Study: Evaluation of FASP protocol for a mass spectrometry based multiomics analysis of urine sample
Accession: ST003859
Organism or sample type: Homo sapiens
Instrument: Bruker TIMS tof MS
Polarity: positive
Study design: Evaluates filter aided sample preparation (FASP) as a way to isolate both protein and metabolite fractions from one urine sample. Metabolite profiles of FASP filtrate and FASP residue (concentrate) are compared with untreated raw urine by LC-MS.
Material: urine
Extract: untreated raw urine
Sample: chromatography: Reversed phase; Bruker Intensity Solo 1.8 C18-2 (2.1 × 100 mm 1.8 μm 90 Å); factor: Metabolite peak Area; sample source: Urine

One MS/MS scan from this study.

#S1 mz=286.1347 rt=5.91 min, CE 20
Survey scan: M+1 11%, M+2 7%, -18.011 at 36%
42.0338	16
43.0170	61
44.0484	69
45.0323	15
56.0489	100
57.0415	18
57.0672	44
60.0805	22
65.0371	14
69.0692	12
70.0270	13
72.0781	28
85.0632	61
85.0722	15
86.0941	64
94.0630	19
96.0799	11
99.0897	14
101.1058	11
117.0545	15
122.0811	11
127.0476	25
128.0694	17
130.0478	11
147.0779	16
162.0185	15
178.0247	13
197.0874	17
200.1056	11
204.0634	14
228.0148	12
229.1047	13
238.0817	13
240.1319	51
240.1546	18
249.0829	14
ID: Likely formula C12H21N3O6 ([M+H-H2O]+, ion C12H20N3O5+). Another ion of the same compound would help confirm this. Estimated probability 0.83.
Assigned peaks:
  42.0338 C2H4N+
  43.0170 C2H3O+
  44.0484 C2H6N+
  45.0323 C2H5O+
  56.0489 C3H6N+
  60.0805 C3H10N+
  65.0371 C5H5+
  69.0692 C5H9+
  70.0270 C3H4NO+
  86.0941 C5H12N+
  94.0630 C6H8N+
  96.0799 C6H10N+
  99.0897 C5H11N2+
  101.1058 C5H13N2+
  117.0545 C5H9O3+
  122.0811 C4H12NO3+
  127.0476 C5H7N2O2+
  128.0694 C6H10NO2+
  130.0478 C5H8NO3+
  204.0634 C11H10NO3+ loss of CH10N2O2
  229.1047 C11H17O5+ loss of CH3N3
  238.0817 C10H12N3O4+ loss of C2H8O
  240.1319 C11H18N3O3+ loss of CH2O2
